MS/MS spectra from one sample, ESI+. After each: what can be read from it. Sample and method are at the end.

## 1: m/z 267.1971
(267.1971,999) "C16H27O3+ precursor";
(249.1858,852);
(249.1548,91);
(239.2018,143) "C15H27O2+ (CO lost)";
(231.1755,170) "C16H23O+ (2 H2O lost)";
(221.1913,218) "C15H25O+ (CH2O2 lost)";
(213.1661,72) "C16H21+ (3 H2O lost)";
(203.1809,124) "C15H23+ (CH2O2 + H2O lost)";
(189.1646,82) "C14H21+ (C2H6O3 lost)";
(169.0864,75) "C9H13O3+ (C7H14 lost)";
(165.1287,77) "C11H17O+";
(165.0911,73);
(151.1130,132) "C10H15O+";
(147.1174,134) "C11H15+";
(139.1122,65) "C9H15O+";
(137.0966,109) "C9H13O+";
(135.1177,97) "C10H15+";
(133.1024,192) "C10H13+";
(125.0968,69) "C8H13O+";
(123.1181,90) "C9H15+";
(123.0814,113) "C8H11O+";
(121.1022,132) "C9H13+";
(119.0864,110) "C9H11+";
(113.0964,98) "C7H13O+";
(109.1024,158) "C8H13+";
(109.0658,101) "C7H9O+";
(107.0867,118) "C8H11+";
(100.0767,70);
(99.0818,95) "C6H11O+";
(97.1024,103) "C7H13+";
(97.0657,79) "C6H9O+";
(95.0864,251) "C7H11+";
(93.0710,106) "C7H9+";
(85.0658,78) "C5H9O+";
(83.0865,66) "C6H11+";
(81.0710,185) "C6H9+"
ID: Ion formula C16H27O3+; adduct and structure open. (p = 1.00). Elutes at 21.1 min. Collision energy 25.

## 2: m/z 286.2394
(269.2423,68);
(269.2119,711);
(251.2016,999) "C16H27O2+ (H2O + NH3 lost)";
(244.1622,43);
(233.1911,110) "C16H25O+ (2 H2O + NH3 lost)";
(226.1817,73) "C13H24NO2+ (C3H8O lost)";
(223.2067,169) "C15H27O+ (CH5NO2 lost)";
(215.1806,131) "C16H23+ (H9NO3 lost)";
(205.1965,78) "C15H25+ (CH7NO3 lost)";
(155.1441,137) "C10H19O+";
(150.0146,47);
(141.1284,136) "C9H17O+";
(135.1181,68) "C10H15+";
(121.1018,65) "C9H13+";
(109.1030,52) "C8H13+";
(97.0658,66) "C6H9O+";
(95.0864,60) "C7H11+";
(81.0708,102) "C6H9+";
(79.0559,41)
ID: Ion C16H32NO3+, likely [M+NH4]+ of C16H28O3; structure open. (p = 0.86). Elutes at 21.1 min. Collision energy 25.

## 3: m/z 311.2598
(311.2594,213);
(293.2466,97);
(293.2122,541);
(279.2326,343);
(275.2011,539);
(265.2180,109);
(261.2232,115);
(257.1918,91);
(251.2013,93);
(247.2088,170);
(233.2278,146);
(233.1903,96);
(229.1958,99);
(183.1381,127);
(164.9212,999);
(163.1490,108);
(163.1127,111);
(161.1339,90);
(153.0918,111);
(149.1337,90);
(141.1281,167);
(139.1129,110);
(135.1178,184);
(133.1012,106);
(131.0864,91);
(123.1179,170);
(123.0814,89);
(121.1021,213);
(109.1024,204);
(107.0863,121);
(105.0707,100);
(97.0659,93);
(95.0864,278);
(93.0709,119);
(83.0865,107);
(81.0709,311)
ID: Tentative composition C19H35O3+. The call may need more than this one scan. The spectrum may be mixed. Elutes at 21.2 min. Collision energy 25.

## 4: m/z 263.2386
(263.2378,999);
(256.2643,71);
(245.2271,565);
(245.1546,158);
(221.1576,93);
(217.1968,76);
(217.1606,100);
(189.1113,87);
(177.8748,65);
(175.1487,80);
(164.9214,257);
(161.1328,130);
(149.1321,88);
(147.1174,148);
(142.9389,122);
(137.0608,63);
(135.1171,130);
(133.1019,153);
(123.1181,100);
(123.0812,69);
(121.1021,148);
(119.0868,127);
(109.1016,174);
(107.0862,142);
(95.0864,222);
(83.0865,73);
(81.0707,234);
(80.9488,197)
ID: Ion formula C18H31O+; adduct and structure open. A better scan would help confirm this. Elutes at 21.2 min. Collision energy 25.

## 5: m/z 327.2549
(327.2552,999) "C19H35O4+ precursor";
(295.2271,197);
(285.2055,93);
(277.2150,95);
(271.2270,424);
(235.2064,168);
(225.2220,122);
(217.1960,206) "C16H25+";
(207.2114,92) "C15H27+";
(179.1441,65) "C12H19O+";
(161.1329,105) "C12H17+";
(151.1483,94);
(151.1123,66) "C10H15O+";
(141.1278,81) "C9H17O+";
(137.1329,125) "C10H17+";
(135.1174,133) "C10H15+";
(133.1016,142) "C10H13+";
(133.0865,73);
(129.0544,117);
(127.1125,72) "C8H15O+";
(125.1328,66) "C9H17+";
(123.1176,190) "C9H15+";
(121.1016,86) "C9H13+";
(119.0856,88) "C9H11+";
(113.0968,109) "C7H13O+";
(111.1174,173) "C8H15+";
(109.1020,290) "C8H13+";
(107.0861,81) "C8H11+";
(98.9849,148);
(97.1019,255) "C7H13+";
(95.0864,416) "C7H11+";
(89.0608,122);
(85.1020,116) "C6H13+";
(85.0654,108) "C5H9O+";
(83.0863,237) "C6H11+";
(81.0708,243) "C6H9+"
ID: Ion formula C19H35O4+; adduct and structure open. A better scan would help confirm this. (p = 0.95). Elutes at 21.2 min. Collision energy 25.

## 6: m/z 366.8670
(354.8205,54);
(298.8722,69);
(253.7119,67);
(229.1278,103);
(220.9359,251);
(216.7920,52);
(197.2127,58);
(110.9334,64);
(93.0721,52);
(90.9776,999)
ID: Reads as inorganic or metal-containing ion. A better scan would help confirm this. (p = 0.78). Elutes at 21.2 min. Collision energy 25.

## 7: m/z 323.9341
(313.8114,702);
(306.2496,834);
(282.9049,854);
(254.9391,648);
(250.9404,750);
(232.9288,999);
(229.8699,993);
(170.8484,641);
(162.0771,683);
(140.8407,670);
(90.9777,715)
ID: Reads as inorganic or metal-containing ion. (p = 0.65). Elutes at 21.2 min. Collision energy 25.

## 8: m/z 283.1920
(265.2174,598);
(265.1812,881) "C16H25O3+ (H2O lost)";
(265.1519,213);
(250.9404,161);
(247.1976,153);
(247.1708,999) "C16H23O2+ (2 H2O lost)";
(237.1870,278) "C15H25O2+ (CH2O2 lost)";
(232.9291,330);
(230.7525,174);
(223.1709,175) "C14H23O2+ (C2H4O2 lost)";
(223.0963,156);
(219.1756,392) "C15H23O+ (CH2O2 + H2O lost)";
(189.0286,153);
(169.0863,172);
(167.1416,150);
(151.1114,193);
(149.1337,255) "C11H17+";
(147.0810,159) "C10H11O+";
(135.1177,186) "C10H15+";
(133.1017,233) "C10H13+";
(133.0871,343);
(123.1177,339) "C9H15+";
(123.0819,164) "C8H11O+";
(121.1019,247) "C9H13+";
(113.0971,174) "C7H13O+";
(109.1021,554) "C8H13+";
(109.0661,167) "C7H9O+";
(107.0863,352) "C8H11+";
(97.1021,249) "C7H13+";
(97.0658,155) "C6H9O+";
(95.0866,334) "C7H11+";
(91.0549,171) "C7H7+";
(89.0607,599);
(85.1020,192) "C6H13+";
(83.0864,274) "C6H11+";
(81.0709,338) "C6H9+"
ID: Ion C16H27O4+, likely [M+H]+ of C16H26O4; structure open. (p = 0.82) The spectrum may be mixed. Elutes at 21.2 min. Collision energy 25.

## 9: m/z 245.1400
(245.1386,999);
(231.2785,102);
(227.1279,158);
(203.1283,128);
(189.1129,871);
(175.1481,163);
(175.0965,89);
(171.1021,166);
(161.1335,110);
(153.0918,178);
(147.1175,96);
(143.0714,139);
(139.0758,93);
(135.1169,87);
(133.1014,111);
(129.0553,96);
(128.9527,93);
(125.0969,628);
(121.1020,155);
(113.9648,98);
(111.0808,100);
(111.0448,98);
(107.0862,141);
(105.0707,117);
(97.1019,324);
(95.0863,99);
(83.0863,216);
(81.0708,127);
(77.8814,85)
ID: Precursor loses C6H10O5 to 83.0863. Fragments with one fitting formula: 143.0714 C7H11O3+, 129.0553 C6H9O3+, 125.0969 C8H13O+, 121.1020 C9H13+, 111.0448 C6H7O2+, 107.0862 C8H11+, 97.1019 C7H13+, 95.0863 C7H11+, 83.0863 C6H11+, 81.0708 C6H9+. Elutes at 21.2 min. Collision energy 25.

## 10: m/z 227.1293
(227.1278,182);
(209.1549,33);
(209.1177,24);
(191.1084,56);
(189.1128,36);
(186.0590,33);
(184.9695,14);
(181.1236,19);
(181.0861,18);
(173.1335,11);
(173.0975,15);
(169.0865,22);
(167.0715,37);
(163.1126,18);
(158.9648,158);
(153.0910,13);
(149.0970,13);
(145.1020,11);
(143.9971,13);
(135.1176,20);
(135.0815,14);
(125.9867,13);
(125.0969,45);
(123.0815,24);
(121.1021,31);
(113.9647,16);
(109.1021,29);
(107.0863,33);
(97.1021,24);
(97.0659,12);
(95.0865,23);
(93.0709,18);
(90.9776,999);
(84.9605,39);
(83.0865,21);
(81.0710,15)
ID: Tentative composition C12H19O4+. Much of the strong signal is not assigned to this ion. The spectrum may be mixed. Elutes at 21.2 min. Collision energy 25.

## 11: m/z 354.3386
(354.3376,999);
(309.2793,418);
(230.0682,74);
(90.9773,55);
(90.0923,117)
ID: Ion formula C22H44NO2+; adduct and structure open. A better scan would help confirm this. Elutes at 21.2 min. Collision energy 25.

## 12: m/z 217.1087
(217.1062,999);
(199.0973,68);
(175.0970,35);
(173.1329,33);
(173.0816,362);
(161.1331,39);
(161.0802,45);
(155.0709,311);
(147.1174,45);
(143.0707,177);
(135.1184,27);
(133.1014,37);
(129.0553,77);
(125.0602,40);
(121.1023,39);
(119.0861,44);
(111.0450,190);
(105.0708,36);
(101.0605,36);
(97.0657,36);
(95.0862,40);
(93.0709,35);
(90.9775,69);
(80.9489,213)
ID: Fragments with one fitting formula: 147.1174 C11H15+, 111.0450 C6H7O2+, 101.0605 C5H9O2+, 97.0657 C6H9O+, 95.0862 C7H11+, 93.0709 C7H9+. The spectrum may be mixed. Elutes at 21.2 min. Collision energy 25.

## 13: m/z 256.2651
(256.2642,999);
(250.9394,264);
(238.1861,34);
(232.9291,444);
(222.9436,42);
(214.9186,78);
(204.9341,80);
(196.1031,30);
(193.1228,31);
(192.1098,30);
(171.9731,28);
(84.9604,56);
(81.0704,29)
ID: Reads as inorganic or metal-containing ion. (p = 0.80) The spectrum may be mixed. Elutes at 21.2 min. Collision energy 25.

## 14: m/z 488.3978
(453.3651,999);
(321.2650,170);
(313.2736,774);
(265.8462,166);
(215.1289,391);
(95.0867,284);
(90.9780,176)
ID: Ion formula C27H54NO6+; adduct and structure open. A better scan would help confirm this. Elutes at 21.3 min. Collision energy 25.

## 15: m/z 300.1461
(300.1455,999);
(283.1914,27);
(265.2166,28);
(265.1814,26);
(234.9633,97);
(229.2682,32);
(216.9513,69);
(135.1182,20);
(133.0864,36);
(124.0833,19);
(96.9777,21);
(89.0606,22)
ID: Fragments with one fitting formula: 135.1182 C10H15+, 89.0606 C4H9O2+. The spectrum may be mixed. Elutes at 21.3 min. Collision energy 25.

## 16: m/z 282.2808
(282.2802,999) "C18H36NO+ precursor";
(265.2543,156) "C18H33O+ (NH3 lost)";
(265.1415,56);
(264.2003,68);
(247.2434,161) "C18H31+ (H2O + NH3 lost)";
(214.0067,93);
(144.8908,72);
(135.1177,104) "C10H15+";
(128.1085,83) "C7H14NO+";
(121.1028,82) "C9H13+";
(114.0922,56) "C6H12NO+";
(110.9323,57);
(109.1022,81) "C8H13+";
(106.1068,53);
(100.0762,61) "C5H10NO+";
(97.1021,151) "C7H13+";
(95.0866,125) "C7H11+";
(90.9778,108);
(83.0865,127) "C6H11+";
(81.0709,136) "C6H9+"
ID: Tentatively the lipid FA 18:1 amide (C18H35NO, [M+H]+). (p = 0.58). Elutes at 21.3 min. Collision energy 25.

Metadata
Sample origin: Mus musculus
Acquired on: Thermo Q Exactive Plus Orbitrap
Material: liver
Time: 16 weeks
Method: positive mode, reversed phase C18
Treatment: high-fat diet
Genotype: wild type
Run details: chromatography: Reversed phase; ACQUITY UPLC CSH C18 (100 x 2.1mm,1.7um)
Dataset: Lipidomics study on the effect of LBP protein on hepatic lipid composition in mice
